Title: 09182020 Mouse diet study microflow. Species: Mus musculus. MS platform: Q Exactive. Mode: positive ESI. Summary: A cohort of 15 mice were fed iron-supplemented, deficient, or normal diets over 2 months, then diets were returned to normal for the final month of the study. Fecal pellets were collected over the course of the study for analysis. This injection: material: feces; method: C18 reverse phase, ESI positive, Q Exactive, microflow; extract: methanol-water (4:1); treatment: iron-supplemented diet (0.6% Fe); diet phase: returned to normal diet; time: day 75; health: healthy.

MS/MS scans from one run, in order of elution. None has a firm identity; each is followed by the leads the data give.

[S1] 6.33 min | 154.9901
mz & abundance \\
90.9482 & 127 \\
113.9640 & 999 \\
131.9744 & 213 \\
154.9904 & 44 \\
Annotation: Reads as inorganic or metal-containing ion. (p = 0.80)

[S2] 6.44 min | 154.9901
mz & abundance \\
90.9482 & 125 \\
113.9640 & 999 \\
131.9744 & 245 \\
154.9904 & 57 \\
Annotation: Reads as inorganic or metal-containing ion. (p = 0.80)

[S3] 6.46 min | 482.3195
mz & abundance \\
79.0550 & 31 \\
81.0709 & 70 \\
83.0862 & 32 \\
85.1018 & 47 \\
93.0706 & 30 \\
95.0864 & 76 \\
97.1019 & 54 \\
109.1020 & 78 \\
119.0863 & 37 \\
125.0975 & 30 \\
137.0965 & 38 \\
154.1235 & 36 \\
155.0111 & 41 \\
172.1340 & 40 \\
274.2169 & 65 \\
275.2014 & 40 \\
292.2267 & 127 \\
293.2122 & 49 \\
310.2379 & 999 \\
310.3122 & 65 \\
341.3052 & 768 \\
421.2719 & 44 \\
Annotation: Small ions: 109.1020 C8H13+, 97.1019 C7H13+.

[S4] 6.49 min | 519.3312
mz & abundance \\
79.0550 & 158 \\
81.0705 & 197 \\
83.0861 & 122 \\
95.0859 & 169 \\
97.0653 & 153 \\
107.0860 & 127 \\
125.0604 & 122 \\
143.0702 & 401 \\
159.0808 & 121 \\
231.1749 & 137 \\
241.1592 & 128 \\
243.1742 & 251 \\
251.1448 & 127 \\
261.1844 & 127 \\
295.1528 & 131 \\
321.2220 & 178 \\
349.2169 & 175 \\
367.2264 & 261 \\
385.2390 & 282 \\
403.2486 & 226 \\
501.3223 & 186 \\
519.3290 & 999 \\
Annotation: Mass differences fit H2O to 501.3223. Small ions: 143.0702 C7H11O3+, 125.0604 C7H9O2+, 107.0860 C8H11+, 97.0653 C6H9O+, 95.0859 C7H11+, 83.0861 C6H11+, 81.0705 C6H9+.

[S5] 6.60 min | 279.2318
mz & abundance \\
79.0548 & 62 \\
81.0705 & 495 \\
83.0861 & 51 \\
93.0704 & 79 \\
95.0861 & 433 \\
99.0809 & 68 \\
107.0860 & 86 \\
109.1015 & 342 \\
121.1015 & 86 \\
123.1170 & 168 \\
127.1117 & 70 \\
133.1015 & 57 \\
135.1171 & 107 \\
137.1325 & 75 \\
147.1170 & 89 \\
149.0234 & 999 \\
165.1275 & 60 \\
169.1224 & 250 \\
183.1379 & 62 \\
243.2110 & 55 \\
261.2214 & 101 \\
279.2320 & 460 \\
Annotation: Mass differences fit H2O to 261.2214. Composition C18H31O2+; not identified further. Class: Fatty Acyls. (p = 1.00)

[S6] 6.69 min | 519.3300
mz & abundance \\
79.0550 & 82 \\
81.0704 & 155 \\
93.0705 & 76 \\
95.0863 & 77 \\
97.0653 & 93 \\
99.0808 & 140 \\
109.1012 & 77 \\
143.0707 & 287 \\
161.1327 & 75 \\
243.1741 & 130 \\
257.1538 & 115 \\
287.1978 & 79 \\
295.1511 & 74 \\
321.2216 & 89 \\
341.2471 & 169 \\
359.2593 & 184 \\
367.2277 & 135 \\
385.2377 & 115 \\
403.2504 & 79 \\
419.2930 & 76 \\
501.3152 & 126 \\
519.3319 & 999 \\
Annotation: Composition C30H47O7+; not identified further. This scan alone may not settle the call. (p = 0.90)

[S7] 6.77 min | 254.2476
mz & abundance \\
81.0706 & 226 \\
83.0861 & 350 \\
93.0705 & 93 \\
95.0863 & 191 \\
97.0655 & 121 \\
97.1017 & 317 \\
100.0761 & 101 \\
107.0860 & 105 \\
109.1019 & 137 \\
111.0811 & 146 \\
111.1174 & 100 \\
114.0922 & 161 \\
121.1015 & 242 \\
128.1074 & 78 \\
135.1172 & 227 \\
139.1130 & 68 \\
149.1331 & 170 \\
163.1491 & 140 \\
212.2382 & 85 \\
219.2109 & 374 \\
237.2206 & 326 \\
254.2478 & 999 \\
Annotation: Mass differences fit NH3 to 237.2206, H2O + NH3 to 219.2109, C2H2O to 212.2382. C16H32NO+; most likely C16H31NO as [M+H]+. No structure assigned. Class: Fatty Acyls. (p = 0.72)

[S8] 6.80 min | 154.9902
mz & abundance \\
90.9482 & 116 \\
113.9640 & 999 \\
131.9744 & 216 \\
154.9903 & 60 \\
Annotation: Reads as inorganic or metal-containing ion. (p = 0.65)

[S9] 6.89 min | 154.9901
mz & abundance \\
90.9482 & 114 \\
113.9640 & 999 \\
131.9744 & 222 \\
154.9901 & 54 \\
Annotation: Reads as iron adduct ion (FeC4H7N2O+). (p = 0.86)

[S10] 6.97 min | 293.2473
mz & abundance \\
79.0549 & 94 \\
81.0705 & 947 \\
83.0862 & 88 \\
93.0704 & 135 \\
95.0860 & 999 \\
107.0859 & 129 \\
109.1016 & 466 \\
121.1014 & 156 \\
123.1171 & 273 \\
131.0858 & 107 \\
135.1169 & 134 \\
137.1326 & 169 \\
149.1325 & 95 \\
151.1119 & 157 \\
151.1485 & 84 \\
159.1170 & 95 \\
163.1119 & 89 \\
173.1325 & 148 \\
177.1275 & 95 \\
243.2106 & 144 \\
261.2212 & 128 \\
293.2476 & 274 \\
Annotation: Mass differences fit CH4O to 261.2212. A weak lead: FA 18:3 methyl ester, C19H32O2, [M+H]+. (p = 0.54)

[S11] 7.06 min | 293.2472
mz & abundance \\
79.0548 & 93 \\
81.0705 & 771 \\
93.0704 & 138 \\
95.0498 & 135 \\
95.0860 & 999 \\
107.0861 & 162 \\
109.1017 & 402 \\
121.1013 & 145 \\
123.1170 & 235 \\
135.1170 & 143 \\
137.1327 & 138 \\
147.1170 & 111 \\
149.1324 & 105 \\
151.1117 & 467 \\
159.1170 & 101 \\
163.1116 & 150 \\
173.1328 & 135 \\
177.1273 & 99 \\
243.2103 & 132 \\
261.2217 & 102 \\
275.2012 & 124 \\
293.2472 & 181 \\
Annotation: Mass differences fit CH4O to 261.2217. A weak lead: FA 18:3 methyl ester, C19H32O2, [M+H]+. (p = 0.53)

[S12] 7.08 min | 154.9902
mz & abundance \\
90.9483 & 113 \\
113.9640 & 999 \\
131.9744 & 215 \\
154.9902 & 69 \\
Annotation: Reads as iron adduct ion (FeC4H7N2O+). (p = 0.86)

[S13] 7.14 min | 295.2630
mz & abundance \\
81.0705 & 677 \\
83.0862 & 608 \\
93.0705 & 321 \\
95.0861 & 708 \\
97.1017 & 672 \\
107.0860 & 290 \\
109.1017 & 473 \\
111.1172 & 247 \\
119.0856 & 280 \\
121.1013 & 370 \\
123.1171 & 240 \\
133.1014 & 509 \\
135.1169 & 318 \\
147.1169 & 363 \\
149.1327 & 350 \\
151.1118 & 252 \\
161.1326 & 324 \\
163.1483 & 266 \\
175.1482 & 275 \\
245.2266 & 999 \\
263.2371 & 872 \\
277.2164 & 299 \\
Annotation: Mass differences fit CH4O to 263.2371. A weak lead: FA 18:1;O methyl ester, C19H36O3, [M+H-H2O]+. (p = 0.64)

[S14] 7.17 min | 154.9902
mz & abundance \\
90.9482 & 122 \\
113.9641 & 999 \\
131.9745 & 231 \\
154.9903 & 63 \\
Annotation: Reads as inorganic or metal-containing ion. (p = 0.80)

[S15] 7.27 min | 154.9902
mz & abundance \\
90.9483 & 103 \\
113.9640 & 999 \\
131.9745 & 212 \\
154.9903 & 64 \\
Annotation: Reads as inorganic or metal-containing ion. (p = 0.80)

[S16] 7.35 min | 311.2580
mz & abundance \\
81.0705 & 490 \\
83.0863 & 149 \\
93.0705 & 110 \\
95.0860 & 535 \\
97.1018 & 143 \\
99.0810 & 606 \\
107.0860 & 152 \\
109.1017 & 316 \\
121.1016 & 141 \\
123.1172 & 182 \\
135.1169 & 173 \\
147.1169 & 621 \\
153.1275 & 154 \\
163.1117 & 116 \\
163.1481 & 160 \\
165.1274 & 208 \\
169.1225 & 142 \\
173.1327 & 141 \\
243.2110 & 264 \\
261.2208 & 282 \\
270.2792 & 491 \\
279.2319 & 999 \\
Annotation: Mass differences fit CH4O to 279.2319. A weak lead: FA 18:2;O methyl ester, C19H34O3, [M+H]+. (p = 0.53)

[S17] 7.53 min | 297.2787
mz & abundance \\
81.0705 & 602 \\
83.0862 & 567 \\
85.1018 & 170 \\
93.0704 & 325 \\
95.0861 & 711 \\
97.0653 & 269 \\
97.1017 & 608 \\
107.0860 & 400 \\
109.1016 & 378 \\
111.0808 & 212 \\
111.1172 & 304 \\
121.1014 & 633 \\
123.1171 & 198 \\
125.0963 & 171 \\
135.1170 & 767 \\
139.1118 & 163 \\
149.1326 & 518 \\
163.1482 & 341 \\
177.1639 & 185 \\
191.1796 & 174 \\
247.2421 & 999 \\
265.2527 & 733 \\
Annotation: Mass differences fit CH4O to 265.2527. C19H37O2+; most likely C19H36O2 as [M+H]+. No structure assigned. Class: Fatty Acyls. (p = 0.84)

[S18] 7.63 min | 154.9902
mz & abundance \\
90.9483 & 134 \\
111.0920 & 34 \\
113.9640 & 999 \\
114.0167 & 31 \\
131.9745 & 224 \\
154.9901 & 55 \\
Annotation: Reads as iron adduct ion (FeC4H7N2O+). (p = 0.86)

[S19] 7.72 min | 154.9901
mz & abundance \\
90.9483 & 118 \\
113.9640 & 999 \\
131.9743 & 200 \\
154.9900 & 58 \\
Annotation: Reads as inorganic or metal-containing ion. (p = 0.80)

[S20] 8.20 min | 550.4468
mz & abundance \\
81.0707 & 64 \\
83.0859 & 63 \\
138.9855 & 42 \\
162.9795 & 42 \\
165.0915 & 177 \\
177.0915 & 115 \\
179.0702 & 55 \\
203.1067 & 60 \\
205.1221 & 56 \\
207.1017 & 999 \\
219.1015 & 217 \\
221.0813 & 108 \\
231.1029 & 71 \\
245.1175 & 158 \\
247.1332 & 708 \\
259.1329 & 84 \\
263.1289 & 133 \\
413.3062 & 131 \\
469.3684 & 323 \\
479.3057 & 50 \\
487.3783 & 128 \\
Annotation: C33H60NO5+; most likely C33H56O5 as [M+NH4]+. No structure assigned. This scan alone may not settle the call. (p = 0.85)

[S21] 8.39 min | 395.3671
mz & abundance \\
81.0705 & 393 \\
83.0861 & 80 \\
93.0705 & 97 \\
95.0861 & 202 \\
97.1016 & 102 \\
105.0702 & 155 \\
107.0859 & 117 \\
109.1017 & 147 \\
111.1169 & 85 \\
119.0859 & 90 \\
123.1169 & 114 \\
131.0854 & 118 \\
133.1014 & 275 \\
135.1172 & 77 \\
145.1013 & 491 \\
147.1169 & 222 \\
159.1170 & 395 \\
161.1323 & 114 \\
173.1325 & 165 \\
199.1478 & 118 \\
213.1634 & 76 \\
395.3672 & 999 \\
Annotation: Tentative composition C29H47+. Class: Steroids and steroid derivatives. (p = 0.88).
Possible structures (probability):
Ikshusterol, CCC(CCC(C)C1CCC2C3C(O)C=C4CC(O)CCC4(C)C3CCC12C)C(C)C as [M+H-2H2O]+ 0.19
Stigmast-4-ene-3,6-diol, CCC(CCC(C)C1CCC2C3CC(O)C4=CC(O)CCC4(C)C3CCC12C)C(C)C as [M+H-2H2O]+ 0.04
CCC(CCC(C)C1CCC2C3C=CC4=CC=CCC4(C)C3CCC12C)C(C)C as [M+H]+ 0.04
none of these 0.73

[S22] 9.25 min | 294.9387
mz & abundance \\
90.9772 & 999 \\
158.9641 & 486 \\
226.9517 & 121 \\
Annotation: Reads as inorganic or metal-containing ion. (p = 0.80)
